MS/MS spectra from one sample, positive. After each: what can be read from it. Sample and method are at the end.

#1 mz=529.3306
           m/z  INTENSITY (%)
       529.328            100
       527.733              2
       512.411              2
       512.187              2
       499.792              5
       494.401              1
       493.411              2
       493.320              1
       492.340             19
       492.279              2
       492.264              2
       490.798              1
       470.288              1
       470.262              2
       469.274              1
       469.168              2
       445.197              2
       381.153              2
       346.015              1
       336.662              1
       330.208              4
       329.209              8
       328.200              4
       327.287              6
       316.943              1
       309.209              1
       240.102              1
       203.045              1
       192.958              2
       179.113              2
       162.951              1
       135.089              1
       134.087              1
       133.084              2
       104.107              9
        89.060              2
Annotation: Small ions: 104.107 C5H14NO+, 89.060 C4H9O2+. Often a marker: 104.107 (choline); isomers are possible. Formula: undetermined. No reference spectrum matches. It comes off at 2.0 min.

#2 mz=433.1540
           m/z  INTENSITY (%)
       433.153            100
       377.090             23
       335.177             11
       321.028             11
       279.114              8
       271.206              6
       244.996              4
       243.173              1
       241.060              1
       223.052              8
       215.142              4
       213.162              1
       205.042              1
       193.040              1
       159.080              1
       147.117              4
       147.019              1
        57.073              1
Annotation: Precursor loses C4H8 to 377.090, H3PO4 to 335.177. Small ions: 147.117 C11H15+. Formula: undetermined. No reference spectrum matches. It comes off at 2.0 min.

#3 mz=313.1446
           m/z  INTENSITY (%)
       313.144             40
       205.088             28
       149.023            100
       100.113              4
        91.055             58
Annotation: Likely Benzyl butyl phthalate, CCCCOC(=O)c1ccccc1C(=O)OCc1ccccc1 or a close isomer (C19H20O4, [M+H]+). A better scan would help confirm this. It comes off at 2.0 min.
Structure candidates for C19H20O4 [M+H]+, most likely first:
  Benzyl butyl phthalate, CCCCOC(=O)c1ccccc1C(=O)OCc1ccccc1 0.79
  other 0.21
Peaks:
  313.144 C19H21O4+ precursor
  149.023 C8H5O3+ (loss of C11H16O)

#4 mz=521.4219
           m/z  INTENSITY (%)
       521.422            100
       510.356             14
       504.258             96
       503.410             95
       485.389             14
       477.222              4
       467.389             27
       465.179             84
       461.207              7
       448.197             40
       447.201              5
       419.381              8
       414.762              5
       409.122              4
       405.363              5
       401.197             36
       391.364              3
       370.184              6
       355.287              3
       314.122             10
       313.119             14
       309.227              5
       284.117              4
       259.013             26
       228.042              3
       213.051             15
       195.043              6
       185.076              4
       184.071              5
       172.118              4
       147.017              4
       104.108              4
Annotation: Best ion formula, uncertain: C32H57O5+. Much of the strong signal is not assigned to this ion. It comes off at 1.9 min.

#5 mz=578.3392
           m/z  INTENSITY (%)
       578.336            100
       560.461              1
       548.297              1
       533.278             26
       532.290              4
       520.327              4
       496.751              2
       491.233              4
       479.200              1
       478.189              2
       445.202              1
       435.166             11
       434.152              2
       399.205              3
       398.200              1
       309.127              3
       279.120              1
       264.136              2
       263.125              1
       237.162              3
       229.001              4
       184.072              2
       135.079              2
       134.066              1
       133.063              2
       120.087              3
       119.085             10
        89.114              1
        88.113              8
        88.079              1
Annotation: Small ions: 119.085 C9H11+, 88.113 C5H14N+. Formula: undetermined. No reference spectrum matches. It comes off at 2.0 min.

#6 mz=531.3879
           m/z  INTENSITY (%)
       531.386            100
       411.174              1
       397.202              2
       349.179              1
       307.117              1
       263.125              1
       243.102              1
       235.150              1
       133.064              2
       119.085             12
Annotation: Likely formula C27H56O8 ([M+Na]+, ion C27H56NaO8+). This ion alone may not settle the call. It comes off at 2.0 min.
Peaks:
  531.386 C27H56NaO8+ precursor
  133.064 C9H9O+
  119.085 C9H11+

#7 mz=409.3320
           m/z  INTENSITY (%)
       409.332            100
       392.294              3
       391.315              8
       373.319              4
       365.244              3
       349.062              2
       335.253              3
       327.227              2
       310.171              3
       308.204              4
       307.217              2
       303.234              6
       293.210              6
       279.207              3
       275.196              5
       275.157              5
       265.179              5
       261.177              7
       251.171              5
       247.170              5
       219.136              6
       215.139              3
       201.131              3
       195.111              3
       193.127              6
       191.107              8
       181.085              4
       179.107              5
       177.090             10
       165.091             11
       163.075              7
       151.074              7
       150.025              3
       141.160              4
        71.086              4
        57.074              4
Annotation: Best ion formula, uncertain: C25H45O4+. A better scan would help confirm this. It comes off at 2.0 min.

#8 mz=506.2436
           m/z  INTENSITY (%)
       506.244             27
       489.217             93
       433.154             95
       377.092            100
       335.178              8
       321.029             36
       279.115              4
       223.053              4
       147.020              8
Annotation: Likely formula C23H38O7P2 ([M+NH4]+, ion C23H42NO7P2+). It comes off at 2.0 min.
Structure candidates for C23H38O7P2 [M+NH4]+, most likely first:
  CC(C)(C)c1cc(C(C)(C)C)c(OP2OCC3(CO2)COP(=O)(O)OC3)c(C(C)(C)C)c1 (in silico) 0.18
  other 0.82
Peaks:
  506.244 C23H42NO7P2+ precursor
  489.217 C23H39O7P2+ (loss of NH3)
  433.154 C19H31O7P2+ (loss of C4H11N)
  377.092 C15H23O7P2+ (loss of C8H19N)
  335.178 C19H28O3P+ (loss of C4H14NO4P)
  321.029 C11H15O7P2+ (loss of C12H27N)
  279.115 C15H20O3P+
  147.020 C5H8O3P+

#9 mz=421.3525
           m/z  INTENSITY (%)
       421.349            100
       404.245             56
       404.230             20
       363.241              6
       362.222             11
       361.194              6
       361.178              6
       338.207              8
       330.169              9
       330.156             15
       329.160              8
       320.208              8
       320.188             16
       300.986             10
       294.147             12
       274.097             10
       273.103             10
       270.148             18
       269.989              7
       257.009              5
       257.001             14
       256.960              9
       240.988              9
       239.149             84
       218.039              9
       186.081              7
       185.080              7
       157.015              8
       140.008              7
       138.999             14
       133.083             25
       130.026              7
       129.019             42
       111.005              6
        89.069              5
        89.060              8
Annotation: Small ions: 129.019 C5H5O4+, 89.060 C4H9O2+. Formula: undetermined. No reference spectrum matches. It comes off at 2.0 min.

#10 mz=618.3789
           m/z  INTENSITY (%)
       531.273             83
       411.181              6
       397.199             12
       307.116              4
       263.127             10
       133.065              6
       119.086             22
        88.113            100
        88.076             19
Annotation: Small ions: 119.086 C9H11+, 88.076 C4H10NO+. Formula: undetermined. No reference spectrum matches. It comes off at 2.0 min.

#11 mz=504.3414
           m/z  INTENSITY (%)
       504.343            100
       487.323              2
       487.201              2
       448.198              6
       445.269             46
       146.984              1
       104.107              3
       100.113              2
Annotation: Best ion formula, uncertain: C24H52NNaO6P+. Likely class: Glycerophospholipids. It comes off at 1.9 min.
Peaks:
  504.343 C24H52NNaO6P+ precursor
  445.269 C21H43NaO6P+ (loss of C3H9N)
  104.107 C5H14NO+

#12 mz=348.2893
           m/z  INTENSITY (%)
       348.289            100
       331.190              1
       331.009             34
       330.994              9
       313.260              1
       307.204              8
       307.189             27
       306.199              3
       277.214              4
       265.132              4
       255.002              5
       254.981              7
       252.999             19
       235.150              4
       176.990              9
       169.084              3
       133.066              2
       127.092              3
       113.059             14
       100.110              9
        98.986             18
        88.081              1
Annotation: Composition C22H38NO2+; not identified further. A better scan would help confirm this. It comes off at 2.0 min.

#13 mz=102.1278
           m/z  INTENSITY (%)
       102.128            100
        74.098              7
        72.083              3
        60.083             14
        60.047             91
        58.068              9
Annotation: Best ion formula, uncertain: C6H16N+. It comes off at 2.0 min.

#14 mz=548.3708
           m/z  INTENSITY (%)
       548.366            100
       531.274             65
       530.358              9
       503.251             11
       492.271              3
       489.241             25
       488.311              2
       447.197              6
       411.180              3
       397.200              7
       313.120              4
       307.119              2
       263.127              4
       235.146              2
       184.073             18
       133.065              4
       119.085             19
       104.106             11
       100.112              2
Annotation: Precursor loses H2O to 530.358. Small ions: 119.085 C9H11+. Formula: undetermined. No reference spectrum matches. It comes off at 1.9 min.

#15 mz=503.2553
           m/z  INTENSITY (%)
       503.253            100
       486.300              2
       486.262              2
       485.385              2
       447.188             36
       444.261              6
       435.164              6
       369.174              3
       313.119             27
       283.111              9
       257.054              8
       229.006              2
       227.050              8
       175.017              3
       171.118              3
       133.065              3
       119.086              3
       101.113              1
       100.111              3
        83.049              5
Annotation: Small ions: 119.086 C9H11+, 83.049 C5H7O+. Formula: undetermined. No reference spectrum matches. It comes off at 2.0 min.

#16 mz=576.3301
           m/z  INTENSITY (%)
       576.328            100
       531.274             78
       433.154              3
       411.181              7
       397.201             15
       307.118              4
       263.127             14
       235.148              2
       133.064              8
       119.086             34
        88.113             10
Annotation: Precursor loses C2H7N to 531.274. Small ions: 119.086 C9H11+. Tentative formulas, best first: C35H46NO6+ 0.11. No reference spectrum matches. It comes off at 2.0 min.

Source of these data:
Organism: Homo sapiens
Method: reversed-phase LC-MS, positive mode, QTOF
Clinical group: scleroderma with PAH
Treatment: peak exercise
Material: plasma
Project: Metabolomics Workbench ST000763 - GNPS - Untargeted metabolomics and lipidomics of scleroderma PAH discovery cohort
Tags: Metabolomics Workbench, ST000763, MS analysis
